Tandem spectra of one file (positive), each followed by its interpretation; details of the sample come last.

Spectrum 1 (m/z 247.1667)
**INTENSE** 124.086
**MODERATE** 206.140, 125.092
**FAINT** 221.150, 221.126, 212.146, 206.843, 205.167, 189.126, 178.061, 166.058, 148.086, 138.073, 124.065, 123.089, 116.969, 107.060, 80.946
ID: The ion is C12H19N6+. A better scan would help confirm this. Eluted at 7.2 min.

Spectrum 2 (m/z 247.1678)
**INTENSE** 124.088 [C6H10N3+ (C6H9N3 lost)]
**MODERATE** 247.168 [precursor], 125.092, 80.948
**FAINT** 229.142, 206.149, 202.012, 189.112, 189.009, 165.113 [C8H13N4+ (C4H6N2 lost)], 160.107, 158.035, 148.085, 124.054, 107.972, 107.062, 85.059, 77.919
ID: The ion is C12H19N6+. A better scan would help confirm this. Eluted at 9.3 min.

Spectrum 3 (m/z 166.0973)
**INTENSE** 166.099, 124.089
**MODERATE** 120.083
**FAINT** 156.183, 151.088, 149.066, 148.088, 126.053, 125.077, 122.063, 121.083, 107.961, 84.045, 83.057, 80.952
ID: The ion is C8H12N3O+. A better scan would help confirm this. Eluted at 6.8 min.

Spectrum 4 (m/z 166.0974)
**INTENSE** 166.099 [precursor], 124.087 [C6H10N3+ (C2H2O lost)]
**FAINT** 149.100, 149.086, 148.078, 126.085, 125.105, 125.086, 125.069, 124.032, 123.092, 122.056, 121.082, 120.083, 84.043, 83.058, 80.948
ID: C8H12N3O+; most likely C8H11N3O as [M+H]+. No structure assigned. A better scan would help confirm this. Eluted at 8.4 min.
Possible structures for C8H11N3O [M+H]+ (probability): 0.07 N-(2,5-dimethylpyrimidin-4-yl)acetamide, CC(=O)Nc1nc(C)ncc1C (in silico); 0.03 N-(4,6-dimethylpyrimidin-2-yl)acetamide, CC(=O)Nc1nc(C)cc(C)n1; 0.90 other

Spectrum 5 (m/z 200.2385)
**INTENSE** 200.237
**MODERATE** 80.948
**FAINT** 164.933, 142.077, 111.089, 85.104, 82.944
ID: Ion formula probably C13H30N+. A better scan would help confirm this. Eluted at 7.3 min.

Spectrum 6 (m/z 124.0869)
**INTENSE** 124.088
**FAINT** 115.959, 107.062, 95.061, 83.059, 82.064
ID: The ion is C6H10N3+. A better scan would help confirm this. Eluted at 7.5 min.

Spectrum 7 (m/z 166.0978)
**INTENSE** 166.098 [precursor], 124.087 [C6H10N3+ (C2H2O lost)]
**MODERATE** 125.078, 120.081
**FAINT** 149.110, 148.083, 139.090, 123.092 [C7H11N2+ (HNCO lost)], 107.061 [C6H7N2+ (C2H5NO lost)], 84.043, 82.022, 80.950
ID: C8H12N3O+; most likely C8H11N3O as [M+H]+. No structure assigned. A better scan would help confirm this. Eluted at 9.0 min.
Possible structures for C8H11N3O [M+H]+ (probability): 0.07 N-(2,5-dimethylpyrimidin-4-yl)acetamide, CC(=O)Nc1nc(C)ncc1C (in silico); 0.03 N-(4,6-dimethylpyrimidin-2-yl)acetamide, CC(=O)Nc1nc(C)cc(C)n1; 0.90 other

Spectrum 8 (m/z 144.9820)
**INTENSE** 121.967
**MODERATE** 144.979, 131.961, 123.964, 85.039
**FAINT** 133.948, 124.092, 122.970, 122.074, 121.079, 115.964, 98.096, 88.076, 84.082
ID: Likely inorganic or metal-containing ion. Eluted at 9.5 min.

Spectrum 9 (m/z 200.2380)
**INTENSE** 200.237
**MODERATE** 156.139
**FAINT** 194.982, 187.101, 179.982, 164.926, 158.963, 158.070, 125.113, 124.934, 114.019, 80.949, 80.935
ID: Ion formula probably C13H30N+. Eluted at 6.8 min.

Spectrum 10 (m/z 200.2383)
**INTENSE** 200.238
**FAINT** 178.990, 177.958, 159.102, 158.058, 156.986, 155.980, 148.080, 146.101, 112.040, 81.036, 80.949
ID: Ion formula probably C13H30N+. Eluted at 8.3 min.

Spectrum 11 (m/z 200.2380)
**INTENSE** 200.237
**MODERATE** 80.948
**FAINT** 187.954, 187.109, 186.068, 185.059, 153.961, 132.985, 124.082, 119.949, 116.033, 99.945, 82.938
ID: Ion formula probably C13H30N+. Eluted at 8.9 min.

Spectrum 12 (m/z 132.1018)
**INTENSE** 86.096 [C5H12N+ (CH2O2 lost)]
**MODERATE** 132.101 [precursor], 117.957
**FAINT** 121.026, 111.020, 110.022, 106.018, 89.909, 87.103
ID: C6H14NO2+; most likely C6H13NO2 as [M+H]+. No structure assigned. Class: Carboxylic acids and derivatives. A better scan would help confirm this. Eluted at 8.1 min.
Possible structures for C6H13NO2 [M+H]+ (probability): 0.47 Leucine, CC(C)CC(N)C(=O)O; 0.06 Isoleucine, CCC(C)C(N)C(=O)O; 0.47 other

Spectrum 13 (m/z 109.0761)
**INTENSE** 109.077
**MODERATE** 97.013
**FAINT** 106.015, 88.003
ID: Ion formula probably C6H9N2+. A better scan would help confirm this. Eluted at 9.3 min.

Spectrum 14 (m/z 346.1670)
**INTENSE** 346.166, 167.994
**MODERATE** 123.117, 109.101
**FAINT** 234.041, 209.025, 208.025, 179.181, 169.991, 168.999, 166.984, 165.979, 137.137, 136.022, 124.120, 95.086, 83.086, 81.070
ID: Ion formula probably C19H24NO5+. This spectrum alone may not be enough to confirm it. Eluted at 8.0 min.

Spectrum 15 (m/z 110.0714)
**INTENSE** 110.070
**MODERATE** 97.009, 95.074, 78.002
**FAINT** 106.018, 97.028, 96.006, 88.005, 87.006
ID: Ion formula probably C5H8N3+. Eluted at 8.2 min.

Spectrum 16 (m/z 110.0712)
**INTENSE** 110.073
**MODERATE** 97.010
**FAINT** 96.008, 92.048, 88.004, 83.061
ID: Ion formula probably C5H8N3+. Eluted at 8.8 min.

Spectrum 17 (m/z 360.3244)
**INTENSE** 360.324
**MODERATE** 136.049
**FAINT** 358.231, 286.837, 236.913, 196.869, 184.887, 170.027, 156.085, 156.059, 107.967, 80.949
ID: Ion formula probably C22H43NNaO+. This ion alone may not settle the call. Eluted at 7.9 min.

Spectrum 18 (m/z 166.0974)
**INTENSE** 166.096, 124.087 [C6H10N3+ (C2H2O lost)]
**MODERATE** 125.073, 120.081
**FAINT** 164.092, 150.100, 149.063, 149.051, 148.942, 148.091, 147.089, 126.092, 122.083, 109.085, 107.023, 84.041, 81.048, 80.949
ID: C8H12N3O+; most likely C8H11N3O as [M+H]+. No structure assigned. A better scan would help confirm this. Eluted at 7.9 min.

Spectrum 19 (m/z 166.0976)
**INTENSE** 166.098 [precursor], 124.087 [C6H10N3+ (C2H2O lost)]
**MODERATE** 125.086
**FAINT** 153.041, 148.084, 133.978, 126.017, 125.068, 123.087, 120.100, 120.080, 108.902, 107.063, 107.052, 95.050 [C6H7O+ (C2H5N3 lost)], 84.056 [C3H6N3+ (C5H6O lost)]
ID: C8H12N3O+; most likely C8H11N3O as [M+H]+. No structure assigned. A better scan would help confirm this. Eluted at 7.4 min.

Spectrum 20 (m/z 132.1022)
**INTENSE** 86.096 [C5H12N+ (CH2O2 lost)]
**MODERATE** 132.102 [precursor]
**FAINT** 119.019, 116.968, 112.966, 111.014, 109.021, 100.014, 87.101
ID: Tentatively Leucine, CC(C)CC(N)C(=O)O or a related isomer (C6H13NO2, [M+H]+). Class: Carboxylic acids and derivatives. A better scan would help confirm this. Eluted at 8.7 min.
Possible structures for C6H13NO2 [M+H]+ (probability): 0.51 Leucine, CC(C)CC(N)C(=O)O; 0.08 Isoleucine, CCC(C)C(N)C(=O)O; 0.41 other

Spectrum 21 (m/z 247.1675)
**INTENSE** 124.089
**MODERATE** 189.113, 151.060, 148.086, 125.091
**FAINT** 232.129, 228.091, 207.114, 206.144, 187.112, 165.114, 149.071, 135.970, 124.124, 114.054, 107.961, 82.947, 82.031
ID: The ion is C12H19N6+. A better scan would help confirm this. Some main peaks are unassigned, so the spectrum may be mixed. Eluted at 7.7 min.

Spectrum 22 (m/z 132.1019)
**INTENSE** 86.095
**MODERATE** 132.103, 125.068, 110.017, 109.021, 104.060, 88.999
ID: The ion is C6H14NO2+. A better scan would help confirm this. Eluted at 9.2 min.

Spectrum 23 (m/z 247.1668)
**INTENSE** 124.088 [C6H10N3+ (C6H9N3 lost)]
**MODERATE** 83.058
**FAINT** 230.139, 206.138, 206.054, 199.988, 190.118, 189.115 [C10H13N4+ (C2H6N2 lost)], 188.988, 180.918, 179.151, 178.131, 178.056, 148.087 [C8H10N3+ (C4H9N3 lost)], 107.967, 80.946
ID: The ion is C12H19N6+. A better scan would help confirm this. Eluted at 8.2 min.

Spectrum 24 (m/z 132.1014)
**INTENSE** 86.097 [C5H12N+ (CH2O2 lost)]
**MODERATE** 132.100, 106.017, 89.035, 87.097
ID: C6H14NO2+; most likely C6H13NO2 as [M+H]+. No structure assigned. Class: Carboxylic acids and derivatives. Eluted at 7.6 min.
Possible structures for C6H13NO2 [M+H]+ (probability): 0.14 Leucine, CC(C)CC(N)C(=O)O; 0.86 other

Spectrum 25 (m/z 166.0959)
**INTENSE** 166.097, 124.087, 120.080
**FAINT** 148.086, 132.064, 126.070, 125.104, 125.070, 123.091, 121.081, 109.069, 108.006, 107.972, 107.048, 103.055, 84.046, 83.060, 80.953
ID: Low-mass fragments fit 148.086 C8H10N3+, 120.080 C8H10N+. Often a marker: 120.080 (phenylalanine immonium); isomers are possible. Formula: undetermined. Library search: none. Eluted at 9.5 min.

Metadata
MS platform: maXis 4G
Method: direct injection, maXis 4G
Run type: blank
Study: AMG Bloom Attack untreated supernatant
Tags: bloom, bacteria, cultures
